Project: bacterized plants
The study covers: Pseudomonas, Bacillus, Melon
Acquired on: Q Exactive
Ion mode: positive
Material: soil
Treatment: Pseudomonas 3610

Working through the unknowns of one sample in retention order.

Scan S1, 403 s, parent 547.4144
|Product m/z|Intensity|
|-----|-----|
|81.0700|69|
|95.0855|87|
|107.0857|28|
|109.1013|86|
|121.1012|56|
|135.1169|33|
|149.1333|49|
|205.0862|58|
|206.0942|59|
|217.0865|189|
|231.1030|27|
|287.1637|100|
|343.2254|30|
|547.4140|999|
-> Small ions: 149.1333 C11H17+, 135.1169 C10H15+, 109.1013 C8H13+, 107.0857 C8H11+, 95.0855 C7H11+, 81.0700 C6H9+. Tentative formulas, best first: C37H55O3+, score 0.39; C29H59N2O5S+, score 0.28.

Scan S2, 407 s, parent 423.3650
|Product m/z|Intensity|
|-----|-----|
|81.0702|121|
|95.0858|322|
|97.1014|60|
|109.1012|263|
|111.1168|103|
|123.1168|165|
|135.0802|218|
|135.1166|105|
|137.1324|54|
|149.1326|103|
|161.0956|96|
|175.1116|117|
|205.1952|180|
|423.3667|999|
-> Tentative formulas, best first: C30H47O+, score 0.55. Assuming C30H47O+: main product ions: 205.1952 C15H25+, 175.1116 C12H15O+, 161.0956 C11H13O+, 149.1326 C11H17+, 137.1324 C10H17+, 135.1166 C10H15+, 135.0802 C9H11O+, 123.1168 C9H15+, 111.1168 C8H15+, 109.1012 C8H13+, 97.1014 C7H13+, 95.0858 C7H11+, 81.0702 C6H9+.

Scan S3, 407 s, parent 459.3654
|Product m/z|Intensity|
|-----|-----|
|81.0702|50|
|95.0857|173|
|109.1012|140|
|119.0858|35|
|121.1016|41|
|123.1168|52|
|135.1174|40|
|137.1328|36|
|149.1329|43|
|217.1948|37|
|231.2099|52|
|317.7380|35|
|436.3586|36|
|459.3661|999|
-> Small ions: 149.1329 C11H17+, 137.1328 C10H17+, 135.1174 C10H15+, 123.1168 C9H15+, 119.0858 C9H11+, 109.1012 C8H13+, 95.0857 C7H11+, 81.0702 C6H9+. Tentative formulas, best first: C33H47O+, score 0.34; C30H51OS+, score 0.16; C26H51O6+, score 0.11.
